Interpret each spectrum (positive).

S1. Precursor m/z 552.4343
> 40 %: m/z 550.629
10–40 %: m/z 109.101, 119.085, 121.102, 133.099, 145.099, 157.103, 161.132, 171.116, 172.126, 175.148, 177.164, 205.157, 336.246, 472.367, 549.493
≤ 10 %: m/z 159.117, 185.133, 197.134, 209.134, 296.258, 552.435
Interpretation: Fragments with one fitting formula: 161.132 C12H17+, 159.117 C12H15+, 119.085 C9H11+, 109.101 C8H13+. RT 10.1 min.

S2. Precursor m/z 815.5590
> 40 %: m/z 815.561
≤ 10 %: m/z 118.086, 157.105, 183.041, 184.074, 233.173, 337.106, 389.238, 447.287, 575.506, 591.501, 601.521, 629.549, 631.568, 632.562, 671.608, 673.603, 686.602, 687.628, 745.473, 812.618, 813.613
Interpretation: Fragments with one fitting formula: 118.086 C5H12NO2+. RT 10.4 min.

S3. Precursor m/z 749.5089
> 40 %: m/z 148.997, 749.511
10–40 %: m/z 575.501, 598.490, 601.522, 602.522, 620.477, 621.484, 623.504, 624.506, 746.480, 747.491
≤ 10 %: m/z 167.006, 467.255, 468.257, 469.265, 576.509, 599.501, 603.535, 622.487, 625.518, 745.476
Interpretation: C41H75NaO8P+; most likely C41H75O8P as [M+Na]+. No structure assigned. This scan alone may not settle the call. RT 10.5 min.
Ranked candidates for C41H75O8P [M+Na]+: CCCCCC=CCC=CCCCCCCCC(=O)OC(COC(=O)CCCCCCCC=CCCCCCCCC)COP(=O)(O)OCC: 0.30; CCC=CCC=CCC=CCCCCCCCCCC(=O)OC(COC(=O)CCCCCCCCCCCCCCC)COP(=O)(O)OCC: 0.07; CCCC=CCC=CCCCCCCCC(=O)OC(COC(=O)CCCCCCCCCC=CCCCCCCCC)COP(=O)(O)OCC: 0.03; none of these: 0.60
Annotated peaks: 749.511 precursor; 625.518 C39H70NaO4+; 601.522 C39H69O4+; 148.997 C2H7NaO4P+

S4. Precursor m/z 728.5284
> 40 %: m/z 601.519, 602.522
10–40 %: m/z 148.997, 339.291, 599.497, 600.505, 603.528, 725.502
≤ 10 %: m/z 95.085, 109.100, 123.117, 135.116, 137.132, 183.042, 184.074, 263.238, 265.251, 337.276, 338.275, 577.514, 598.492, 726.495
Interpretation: Fragments with one fitting formula: 109.100 C8H13+, 95.085 C7H11+. RT 10.5 min.

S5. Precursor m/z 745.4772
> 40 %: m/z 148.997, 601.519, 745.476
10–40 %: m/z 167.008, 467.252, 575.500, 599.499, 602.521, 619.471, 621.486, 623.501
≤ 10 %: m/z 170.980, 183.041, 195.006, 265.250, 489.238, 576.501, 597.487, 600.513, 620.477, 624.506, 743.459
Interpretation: Tentative composition C41H71NaO8P+. This ion alone may not settle the call. RT 10.8 min.
Annotated peaks: 745.476 precursor; 623.501 C39H68NaO4+; 621.486 C39H66NaO4+; 599.499 C37H68NaO4+; 575.500 C35H68NaO4+; 489.238 C25H39NaO6P+; 467.252 C23H41NaO6P+; 265.250 C16H34NaO+; 167.008 C2H9NaO5P+; 148.997 C2H7NaO4P+

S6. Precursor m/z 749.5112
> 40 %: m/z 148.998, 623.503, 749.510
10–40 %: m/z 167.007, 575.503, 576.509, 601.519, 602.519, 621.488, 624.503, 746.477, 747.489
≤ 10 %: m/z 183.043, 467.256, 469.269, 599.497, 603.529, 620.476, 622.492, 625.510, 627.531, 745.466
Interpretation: C41H75NaO8P+; most likely C41H75O8P as [M+Na]+. No structure assigned. RT 11.0 min.
Ranked candidates for C41H75O8P [M+Na]+: CCCCCC=CCC=CCCCCCCCC(=O)OC(COC(=O)CCCCCCCC=CCCCCCCCC)COP(=O)(O)OCC: 0.30; CCC=CCC=CCC=CCCCCCCCCCC(=O)OC(COC(=O)CCCCCCCCCCCCCCC)COP(=O)(O)OCC: 0.08; CCCC=CCC=CCCCCCCCC(=O)OC(COC(=O)CCCCCCCCCC=CCCCCCCCC)COP(=O)(O)OCC: 0.04; none of these: 0.58
Annotated peaks: 749.510 precursor; 627.531 C39H72NaO4+; 148.998 C2H7NaO4P+

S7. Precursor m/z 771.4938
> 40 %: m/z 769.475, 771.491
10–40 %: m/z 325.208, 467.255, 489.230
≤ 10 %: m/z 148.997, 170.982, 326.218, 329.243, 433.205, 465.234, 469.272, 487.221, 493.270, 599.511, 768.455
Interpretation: Tentative composition C43H73NaO8P+. RT 12.2 min.

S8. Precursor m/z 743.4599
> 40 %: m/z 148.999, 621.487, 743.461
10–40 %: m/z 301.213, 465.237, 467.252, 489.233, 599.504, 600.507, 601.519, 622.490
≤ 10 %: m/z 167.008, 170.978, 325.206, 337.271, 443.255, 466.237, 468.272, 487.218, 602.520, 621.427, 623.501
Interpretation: Tentative composition C41H69NaO8P+. This scan alone may not settle the call. RT 12.3 min.
Annotated peaks: 743.461 precursor; 623.501 C39H68NaO4+; 621.487 C39H66NaO4+; 601.519 C39H69O4+; 467.252 C23H41NaO6P+; 337.271 C19H38NaO3+; 301.213 C18H30NaO2+; 167.008 C2H9NaO5P+

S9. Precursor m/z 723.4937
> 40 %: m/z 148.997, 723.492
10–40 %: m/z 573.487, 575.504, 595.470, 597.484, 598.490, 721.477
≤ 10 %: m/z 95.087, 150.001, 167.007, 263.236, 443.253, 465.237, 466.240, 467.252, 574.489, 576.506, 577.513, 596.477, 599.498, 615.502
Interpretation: [M+Na]+ of C39H73O8P; a weak lead is CCCCCC=CCC=CCCCCCCCC(=O)OCC(COP(=O)(O)OCC)OC(=O)CCCCCCCCCCCCCCC or something close to it. This scan alone may not settle the call. RT 12.3 min.
Ranked candidates for C39H73O8P [M+Na]+: 1-palmitoyl-2-linoleoyl-glycero-3-phosphoethanol, CCCCCC=CCC=CCCCCCCCC(=O)OC(COC(=O)CCCCCCCCCCCCCCC)COP(=O)(O)OCC: 0.30; CCCCCC=CCC=CCCCCCCCC(=O)OCC(COP(=O)(O)OCC)OC(=O)CCCCCCCCCCCCCCC: 0.16; CCCCCC=CCC=CCCCCCCCC(=O)OC(COC(=O)C(C)CCCCCCCCCCCCC)COP(=O)(O)OCC: 0.04; none of these: 0.50
Annotated peaks: 723.492 precursor; 599.498 C37H68NaO4+; 467.252 C23H41NaO6P+; 465.237 C23H39NaO6P+; 443.253 C21H41NaO6P+; 167.007 C2H9NaO5P+; 148.997 C2H7NaO4P+

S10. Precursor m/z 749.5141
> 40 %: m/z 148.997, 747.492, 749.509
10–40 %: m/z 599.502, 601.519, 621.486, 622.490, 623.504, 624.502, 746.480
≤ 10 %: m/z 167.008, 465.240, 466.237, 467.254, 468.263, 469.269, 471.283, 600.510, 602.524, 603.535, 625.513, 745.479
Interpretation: C41H75NaO8P+; most likely C41H75O8P as [M+Na]+. No structure assigned. RT 12.5 min.
Ranked candidates for C41H75O8P [M+Na]+: CCCCCC=CCC=CCCCCCCCC(=O)OC(COC(=O)CCCCCCCC=CCCCCCCCC)COP(=O)(O)OCC: 0.30; CCC=CCC=CCC=CCCCCCCCCCC(=O)OC(COC(=O)CCCCCCCCCCCCCCC)COP(=O)(O)OCC: 0.08; CCCC=CCC=CCCCCCCCC(=O)OC(COC(=O)CCCCCCCCCC=CCCCCCCCC)COP(=O)(O)OCC: 0.04; none of these: 0.58
Annotated peaks: 749.509 precursor; 465.240 C23H39NaO6P+; 167.008 C2H9NaO5P+; 148.997 C2H7NaO4P+

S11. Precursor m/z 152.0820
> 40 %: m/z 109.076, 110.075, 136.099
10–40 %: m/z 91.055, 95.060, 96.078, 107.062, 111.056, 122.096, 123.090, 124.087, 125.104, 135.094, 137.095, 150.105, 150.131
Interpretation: Tentative composition C7H10N3O+. The call may need more than this one scan. RT 13.1 min.

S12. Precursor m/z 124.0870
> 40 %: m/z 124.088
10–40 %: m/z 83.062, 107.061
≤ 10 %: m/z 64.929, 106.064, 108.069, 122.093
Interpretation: Ion formula C6H10N3+; adduct and structure open. RT 13.1 min.

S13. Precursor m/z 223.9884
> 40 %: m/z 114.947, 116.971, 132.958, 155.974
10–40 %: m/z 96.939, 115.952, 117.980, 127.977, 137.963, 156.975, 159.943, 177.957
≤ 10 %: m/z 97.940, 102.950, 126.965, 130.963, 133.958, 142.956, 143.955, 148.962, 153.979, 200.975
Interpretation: Likely inorganic or metal-containing ion. RT 13.2 min.

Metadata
Source given for the study: food metagenome
Instrument: maXis
Sample: material: Apple_raw
Title: Qemistree Food data set with inputs
